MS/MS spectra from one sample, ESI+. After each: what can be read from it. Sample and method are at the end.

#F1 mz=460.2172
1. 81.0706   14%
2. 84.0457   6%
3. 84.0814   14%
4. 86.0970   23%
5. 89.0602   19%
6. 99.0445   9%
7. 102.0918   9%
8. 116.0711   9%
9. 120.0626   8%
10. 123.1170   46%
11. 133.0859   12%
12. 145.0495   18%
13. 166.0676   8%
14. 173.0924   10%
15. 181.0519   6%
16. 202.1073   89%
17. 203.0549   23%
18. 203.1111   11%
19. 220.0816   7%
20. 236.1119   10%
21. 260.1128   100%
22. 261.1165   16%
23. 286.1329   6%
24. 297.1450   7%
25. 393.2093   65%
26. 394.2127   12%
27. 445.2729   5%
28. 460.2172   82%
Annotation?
Low-mass fragments fit 173.0924 C7H13N2O3+, 123.1170 C9H15+, 116.0711 C5H10NO2+, 102.0918 C5H12NO+, 99.0445 C5H7O2+, 89.0602 C4H9O2+, 86.0970 C5H12N+, 84.0814 C5H10N+, 81.0706 C6H9+. Retention time: 2.0 min.

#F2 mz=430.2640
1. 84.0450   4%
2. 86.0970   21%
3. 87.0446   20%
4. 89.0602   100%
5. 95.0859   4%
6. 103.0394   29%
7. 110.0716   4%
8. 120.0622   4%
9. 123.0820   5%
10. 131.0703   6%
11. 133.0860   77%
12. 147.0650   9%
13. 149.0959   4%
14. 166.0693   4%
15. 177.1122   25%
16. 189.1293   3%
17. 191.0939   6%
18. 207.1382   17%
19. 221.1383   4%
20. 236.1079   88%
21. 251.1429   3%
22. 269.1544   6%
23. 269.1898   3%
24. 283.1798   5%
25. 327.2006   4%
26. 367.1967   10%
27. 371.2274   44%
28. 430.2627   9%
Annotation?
Ion formula probably C18H40NO10+. (p = 0.82). Retention time: 2.0 min.
Fragment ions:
87.0446 = C4H7O2+
89.0602 = C4H9O2+
95.0859 = C7H11+
103.0394 = C4H7O3+
131.0703 = C6H11O3+
147.0650 = C6H11O4+
149.0959 = C10H13O+
207.1382 = C13H19O2+
327.2006 = C14H31O8+
367.1967 = C16H31O9+
371.2274 = C16H35O9+
430.2627 = precursor

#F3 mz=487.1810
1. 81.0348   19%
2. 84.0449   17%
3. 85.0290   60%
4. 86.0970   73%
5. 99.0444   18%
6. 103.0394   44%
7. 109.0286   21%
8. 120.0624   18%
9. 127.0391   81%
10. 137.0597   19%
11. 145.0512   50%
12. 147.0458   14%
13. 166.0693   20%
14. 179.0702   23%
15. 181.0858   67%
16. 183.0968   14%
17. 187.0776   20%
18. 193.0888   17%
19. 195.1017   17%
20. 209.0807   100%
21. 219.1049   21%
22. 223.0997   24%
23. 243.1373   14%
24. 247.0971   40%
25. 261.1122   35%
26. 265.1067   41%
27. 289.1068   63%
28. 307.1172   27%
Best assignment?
Neutral losses: C6H12O6 to 307.1172. Low-mass fragments fit 127.0391 C6H7O3+, 109.0286 C6H5O2+, 103.0394 C4H7O3+, 99.0444 C5H7O2+, 86.0970 C5H12N+, 85.0290 C4H5O2+, 84.0449 C4H6NO+. Retention time: 2.0 min.

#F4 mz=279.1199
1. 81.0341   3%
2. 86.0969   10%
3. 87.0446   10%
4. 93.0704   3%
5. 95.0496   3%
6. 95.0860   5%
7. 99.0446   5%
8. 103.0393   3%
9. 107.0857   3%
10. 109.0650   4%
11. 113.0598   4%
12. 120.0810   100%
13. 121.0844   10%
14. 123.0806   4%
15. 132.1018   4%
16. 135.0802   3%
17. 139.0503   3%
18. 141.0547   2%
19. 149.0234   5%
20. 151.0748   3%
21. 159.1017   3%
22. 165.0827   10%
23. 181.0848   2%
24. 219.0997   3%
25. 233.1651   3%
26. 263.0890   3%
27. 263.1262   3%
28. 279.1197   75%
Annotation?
Low-mass fragments fit 120.0810 C8H10N+, 95.0860 C7H11+, 87.0446 C4H7O2+, 86.0969 C5H12N+. Retention time: 2.1 min.

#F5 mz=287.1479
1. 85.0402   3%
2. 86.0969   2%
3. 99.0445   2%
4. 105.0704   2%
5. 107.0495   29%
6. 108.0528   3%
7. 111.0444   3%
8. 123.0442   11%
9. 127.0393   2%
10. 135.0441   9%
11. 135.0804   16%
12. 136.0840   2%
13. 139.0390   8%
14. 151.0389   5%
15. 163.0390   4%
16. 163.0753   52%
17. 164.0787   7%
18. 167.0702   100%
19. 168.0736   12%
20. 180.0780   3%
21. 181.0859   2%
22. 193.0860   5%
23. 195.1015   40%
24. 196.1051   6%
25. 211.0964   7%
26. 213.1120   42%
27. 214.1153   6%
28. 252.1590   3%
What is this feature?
Ion C14H23O6+, likely [M+H]+ of C14H22O6; structure open. (p = 0.88). Retention time: 2.1 min.
Candidates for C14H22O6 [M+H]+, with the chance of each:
COc1cc(CCCO)cc(OC)c1OC(CO)CO, p=0.14
none of these, p=0.86
Fragment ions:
107.0495 = C7H7O+
123.0442 = C7H7O2+
135.0441 = C8H7O2+
135.0804 = C9H11O+
139.0390 = C7H7O3+
151.0389 = C8H7O3+
167.0702 = C9H11O3+
193.0860 = C11H13O3+
195.1015 = C11H15O3+
211.0964 = C11H15O4+
213.1120 = C11H17O4+

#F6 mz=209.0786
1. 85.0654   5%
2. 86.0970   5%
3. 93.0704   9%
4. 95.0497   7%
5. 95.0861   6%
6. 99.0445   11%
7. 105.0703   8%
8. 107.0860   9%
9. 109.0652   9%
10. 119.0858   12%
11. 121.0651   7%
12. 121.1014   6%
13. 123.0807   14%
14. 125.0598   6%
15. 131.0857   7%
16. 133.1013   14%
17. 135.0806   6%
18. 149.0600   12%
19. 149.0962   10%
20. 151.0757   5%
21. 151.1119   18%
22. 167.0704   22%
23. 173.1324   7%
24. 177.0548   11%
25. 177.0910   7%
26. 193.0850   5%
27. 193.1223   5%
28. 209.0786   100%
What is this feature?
Low-mass fragments fit 125.0598 C7H9O2+, 123.0807 C8H11O+, 109.0652 C7H9O+, 107.0860 C8H11+, 99.0445 C5H7O2+, 95.0861 C7H11+, 95.0497 C6H7O+, 93.0704 C7H9+, 85.0654 C5H9O+. Retention time: 2.1 min.

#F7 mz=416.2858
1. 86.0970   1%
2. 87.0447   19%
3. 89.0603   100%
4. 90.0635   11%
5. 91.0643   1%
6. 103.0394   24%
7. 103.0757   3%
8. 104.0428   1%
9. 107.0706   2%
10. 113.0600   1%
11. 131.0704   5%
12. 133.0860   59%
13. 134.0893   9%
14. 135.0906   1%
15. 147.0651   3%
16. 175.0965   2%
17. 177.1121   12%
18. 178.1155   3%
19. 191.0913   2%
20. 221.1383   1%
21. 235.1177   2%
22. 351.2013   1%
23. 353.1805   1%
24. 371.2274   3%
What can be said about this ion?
Ion C18H42NO9+, likely [M+NH4]+ of C18H38O9; structure open. (p = 0.75). Retention time: 2.1 min.
Fragment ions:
87.0447 = C4H7O2+
89.0603 = C4H9O2+
103.0394 = C4H7O3+
131.0704 = C6H11O3+

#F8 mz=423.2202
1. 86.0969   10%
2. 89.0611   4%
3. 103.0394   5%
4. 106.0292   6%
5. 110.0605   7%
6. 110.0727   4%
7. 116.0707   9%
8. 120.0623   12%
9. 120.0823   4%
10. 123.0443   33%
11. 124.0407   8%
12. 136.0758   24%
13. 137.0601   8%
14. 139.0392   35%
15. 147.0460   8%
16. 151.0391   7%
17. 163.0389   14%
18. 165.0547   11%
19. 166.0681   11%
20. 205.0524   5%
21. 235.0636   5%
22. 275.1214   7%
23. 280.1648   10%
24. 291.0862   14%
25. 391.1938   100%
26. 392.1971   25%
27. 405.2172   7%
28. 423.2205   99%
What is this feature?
Neutral losses: CH4O to 391.1938. Low-mass fragments fit 139.0392 C7H7O3+, 136.0758 C8H10NO+, 123.0443 C7H7O2+, 116.0707 C5H10NO2+, 110.0605 C6H8NO+, 103.0394 C4H7O3+, 86.0969 C5H12N+. Retention time: 2.1 min.

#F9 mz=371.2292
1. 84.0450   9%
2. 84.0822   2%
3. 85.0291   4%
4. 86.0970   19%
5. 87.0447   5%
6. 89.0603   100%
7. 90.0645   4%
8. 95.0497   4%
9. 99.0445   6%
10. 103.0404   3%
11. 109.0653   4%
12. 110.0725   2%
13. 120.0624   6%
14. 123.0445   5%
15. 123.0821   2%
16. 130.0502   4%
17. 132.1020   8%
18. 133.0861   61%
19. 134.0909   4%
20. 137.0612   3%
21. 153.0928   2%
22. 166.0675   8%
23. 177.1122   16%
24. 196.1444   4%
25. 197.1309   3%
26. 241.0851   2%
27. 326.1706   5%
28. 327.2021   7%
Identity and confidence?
Low-mass fragments fit 132.1020 C6H14NO2+, 99.0445 C5H7O2+, 89.0603 C4H9O2+, 87.0447 C4H7O2+, 86.0970 C5H12N+, 84.0450 C4H6NO+. Candidate ion formulas, none certain: C17H31N4O5+, score 0.31. Retention time: 2.1 min.

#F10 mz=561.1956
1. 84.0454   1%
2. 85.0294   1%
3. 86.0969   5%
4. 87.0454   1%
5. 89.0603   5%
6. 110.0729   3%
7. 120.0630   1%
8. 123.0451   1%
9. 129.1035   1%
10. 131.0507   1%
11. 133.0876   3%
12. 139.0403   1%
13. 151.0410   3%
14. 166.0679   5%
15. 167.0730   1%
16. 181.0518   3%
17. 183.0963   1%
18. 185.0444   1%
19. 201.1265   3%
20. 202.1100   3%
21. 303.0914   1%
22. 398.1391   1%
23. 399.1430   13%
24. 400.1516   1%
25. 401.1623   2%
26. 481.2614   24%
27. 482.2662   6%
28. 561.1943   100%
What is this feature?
Neutral losses: C6H10O5 to 399.1430. Low-mass fragments fit 89.0603 C4H9O2+, 86.0969 C5H12N+. Retention time: 2.1 min.

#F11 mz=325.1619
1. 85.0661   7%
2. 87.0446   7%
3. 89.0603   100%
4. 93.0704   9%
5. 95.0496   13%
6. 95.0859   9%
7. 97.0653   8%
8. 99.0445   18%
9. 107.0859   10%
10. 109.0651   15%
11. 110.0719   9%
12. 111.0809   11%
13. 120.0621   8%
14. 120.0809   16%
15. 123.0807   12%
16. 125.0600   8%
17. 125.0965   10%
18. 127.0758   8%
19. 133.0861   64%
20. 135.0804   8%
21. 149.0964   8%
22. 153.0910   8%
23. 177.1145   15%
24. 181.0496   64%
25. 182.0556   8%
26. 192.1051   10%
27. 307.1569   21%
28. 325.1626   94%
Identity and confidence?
Low-mass fragments fit 149.0964 C10H13O+, 127.0758 C7H11O2+, 125.0965 C8H13O+, 125.0600 C7H9O2+, 123.0807 C8H11O+, 120.0809 C8H10N+, 111.0809 C7H11O+, 109.0651 C7H9O+, 107.0859 C8H11+, 99.0445 C5H7O2+, 97.0653 C6H9O+, 95.0859 C7H11+, 95.0496 C6H7O+, 93.0704 C7H9+, 89.0603 C4H9O2+, 87.0446 C4H7O2+. Retention time: 2.1 min.

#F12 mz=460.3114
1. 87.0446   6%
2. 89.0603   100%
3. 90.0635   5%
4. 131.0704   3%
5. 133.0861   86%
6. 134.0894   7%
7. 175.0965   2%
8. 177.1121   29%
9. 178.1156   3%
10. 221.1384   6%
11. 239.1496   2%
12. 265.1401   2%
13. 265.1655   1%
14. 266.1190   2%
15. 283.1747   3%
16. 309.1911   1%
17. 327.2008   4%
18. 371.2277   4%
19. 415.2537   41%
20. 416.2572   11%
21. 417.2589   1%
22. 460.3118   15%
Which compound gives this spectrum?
[M+NH4]+ of C20H42O10; best candidate, uncertain: PEG-10EO, CCOCCOCCOCCOCCOCCOCCOCCOCCOCCO. (p = 0.55). Retention time: 2.1 min.
Candidates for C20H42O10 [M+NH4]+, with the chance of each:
PEG-10EO, CCOCCOCCOCCOCCOCCOCCOCCOCCOCCO, p=0.55
none of these, p=0.45
Fragment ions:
87.0446 = C4H7O2+
89.0603 = C4H9O2+
221.1384 = C10H21O5+
415.2537 = C18H39O10+
460.3118 = precursor

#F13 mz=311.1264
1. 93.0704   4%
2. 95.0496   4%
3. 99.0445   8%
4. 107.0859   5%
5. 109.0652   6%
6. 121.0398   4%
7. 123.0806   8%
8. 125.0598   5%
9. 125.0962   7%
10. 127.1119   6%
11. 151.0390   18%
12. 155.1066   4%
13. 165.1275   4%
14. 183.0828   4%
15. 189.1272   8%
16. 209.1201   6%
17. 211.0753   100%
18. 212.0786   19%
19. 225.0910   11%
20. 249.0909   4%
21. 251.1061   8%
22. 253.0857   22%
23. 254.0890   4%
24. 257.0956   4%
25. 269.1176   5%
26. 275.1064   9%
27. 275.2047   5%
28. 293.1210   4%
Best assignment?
Low-mass fragments fit 127.1119 C8H15O+, 125.0962 C8H13O+, 123.0806 C8H11O+, 109.0652 C7H9O+, 99.0445 C5H7O2+. Candidate ion formulas, none certain: C11H23N2O6S+, score 0.16; C19H19O4+, score 0.12. Retention time: 2.2 min.

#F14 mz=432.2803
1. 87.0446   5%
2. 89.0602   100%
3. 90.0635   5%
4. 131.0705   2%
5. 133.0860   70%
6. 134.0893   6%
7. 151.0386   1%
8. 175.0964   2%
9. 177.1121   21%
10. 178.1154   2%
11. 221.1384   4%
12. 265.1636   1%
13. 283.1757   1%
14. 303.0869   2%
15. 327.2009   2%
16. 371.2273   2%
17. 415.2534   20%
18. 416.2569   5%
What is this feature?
[M+NH4]+ of C18H38O10, probably Nonaethylene glycol, OCCOCCOCCOCCOCCOCCOCCOCCOCCO. (p = 0.88). Retention time: 2.2 min.
Candidates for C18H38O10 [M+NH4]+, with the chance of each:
Nonaethylene glycol, OCCOCCOCCOCCOCCOCCOCCOCCOCCO, p=0.88
none of these, p=0.12
Fragment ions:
87.0446 = C4H7O2+
89.0602 = C4H9O2+
221.1384 = C10H21O5+
415.2534 = C18H39O10+

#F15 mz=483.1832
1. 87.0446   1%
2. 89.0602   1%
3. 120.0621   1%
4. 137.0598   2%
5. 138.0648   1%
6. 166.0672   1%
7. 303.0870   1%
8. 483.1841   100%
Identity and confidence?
Ion C21H32NaO11+, likely [M+Na]+ of C21H32O11; structure open. A better scan would help confirm this. (p = 0.91). Retention time: 2.2 min.
Fragment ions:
87.0446 = C4H7O2+
89.0602 = C4H9O2+
137.0598 = C8H9O2+
483.1841 = precursor

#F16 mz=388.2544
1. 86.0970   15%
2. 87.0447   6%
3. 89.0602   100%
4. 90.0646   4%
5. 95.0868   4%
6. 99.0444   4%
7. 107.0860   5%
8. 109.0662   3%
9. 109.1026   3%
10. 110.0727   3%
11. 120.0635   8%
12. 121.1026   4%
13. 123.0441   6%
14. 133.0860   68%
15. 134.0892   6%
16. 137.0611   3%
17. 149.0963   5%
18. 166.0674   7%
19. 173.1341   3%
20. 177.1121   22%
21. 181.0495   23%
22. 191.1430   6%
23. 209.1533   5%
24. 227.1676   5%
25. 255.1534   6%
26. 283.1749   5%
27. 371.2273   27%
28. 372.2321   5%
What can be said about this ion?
[M+NH4]+ of C16H34O9, probably Octaethylene glycol, OCCOCCOCCOCCOCCOCCOCCOCCO. (p = 0.88). Retention time: 2.2 min.
Candidates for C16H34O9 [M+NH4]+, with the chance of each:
Octaethylene glycol, OCCOCCOCCOCCOCCOCCOCCOCCO, p=0.88
none of these, p=0.12
Fragment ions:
87.0447 = C4H7O2+
89.0602 = C4H9O2+
99.0444 = C5H7O2+
107.0860 = C8H11+
123.0441 = C7H7O2+
149.0963 = C10H13O+
181.0495 = C9H9O4+
191.1430 = C13H19O+
209.1533 = C13H21O2+
283.1749 = C12H27O7+
371.2273 = C16H35O9+

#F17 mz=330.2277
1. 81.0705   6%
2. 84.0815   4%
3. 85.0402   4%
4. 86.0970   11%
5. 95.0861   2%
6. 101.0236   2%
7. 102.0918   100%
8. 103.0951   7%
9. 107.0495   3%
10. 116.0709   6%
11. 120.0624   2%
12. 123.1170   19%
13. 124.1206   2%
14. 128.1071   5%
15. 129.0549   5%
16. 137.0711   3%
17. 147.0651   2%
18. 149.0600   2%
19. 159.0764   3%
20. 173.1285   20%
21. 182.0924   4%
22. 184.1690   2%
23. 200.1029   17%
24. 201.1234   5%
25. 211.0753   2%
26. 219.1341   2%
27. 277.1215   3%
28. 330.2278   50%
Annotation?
Ion C17H32NO5+, likely [M+H]+ of C17H31NO5; structure open. A better scan would help confirm this. (p = 0.84). Retention time: 2.2 min.
Candidates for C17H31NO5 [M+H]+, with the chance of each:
CCOC(=O)CCC(=O)OC1CC(C)(C)N(CCO)C(C)(C)C1 (in silico), p=0.16
CCOC(=O)CCC(=O)OC(C)N1C(C)(C)CC(O)CC1(C)C, p=0.03
none of these, p=0.81
Fragment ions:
81.0705 = C6H9+
84.0815 = C5H10N+
86.0970 = C5H12N+
102.0918 = C5H12NO+
116.0709 = C5H10NO2+
123.1170 = C9H15+
128.1071 = C7H14NO+
129.0549 = C6H9O3+
330.2278 = precursor

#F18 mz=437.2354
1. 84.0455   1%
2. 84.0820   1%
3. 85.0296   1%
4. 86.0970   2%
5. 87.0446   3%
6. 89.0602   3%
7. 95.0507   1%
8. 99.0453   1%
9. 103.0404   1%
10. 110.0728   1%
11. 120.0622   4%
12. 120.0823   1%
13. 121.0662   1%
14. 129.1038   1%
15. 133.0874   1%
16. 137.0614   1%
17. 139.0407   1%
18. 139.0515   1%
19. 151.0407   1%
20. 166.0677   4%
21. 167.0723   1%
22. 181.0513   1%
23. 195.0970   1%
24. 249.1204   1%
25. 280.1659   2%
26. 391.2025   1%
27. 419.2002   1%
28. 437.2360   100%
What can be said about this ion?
Low-mass fragments fit 89.0602 C4H9O2+, 87.0446 C4H7O2+, 86.0970 C5H12N+. Retention time: 2.2 min.

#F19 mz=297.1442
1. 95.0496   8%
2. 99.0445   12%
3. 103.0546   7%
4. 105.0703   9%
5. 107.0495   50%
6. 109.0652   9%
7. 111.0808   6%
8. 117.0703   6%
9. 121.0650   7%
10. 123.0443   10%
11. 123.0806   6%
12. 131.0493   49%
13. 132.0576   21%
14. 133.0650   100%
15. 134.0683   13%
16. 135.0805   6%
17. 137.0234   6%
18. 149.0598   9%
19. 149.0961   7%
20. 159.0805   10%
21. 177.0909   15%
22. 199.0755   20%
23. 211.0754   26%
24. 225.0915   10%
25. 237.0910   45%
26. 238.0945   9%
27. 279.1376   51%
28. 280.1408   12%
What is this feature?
Low-mass fragments fit 135.0805 C9H11O+, 123.0806 C8H11O+, 123.0443 C7H7O2+, 121.0650 C8H9O+, 117.0703 C9H9+, 111.0808 C7H11O+, 109.0652 C7H9O+, 107.0495 C7H7O+, 105.0703 C8H9+, 103.0546 C8H7+, 99.0445 C5H7O2+, 95.0496 C6H7O+. Retention time: 2.3 min.

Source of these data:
Study organism: Homo sapiens
Instrument: Q Exactive
Preparation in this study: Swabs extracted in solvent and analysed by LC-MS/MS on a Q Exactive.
Sample metadata: material: car surface swab; area: driver
Project: MS Group 3 through 3
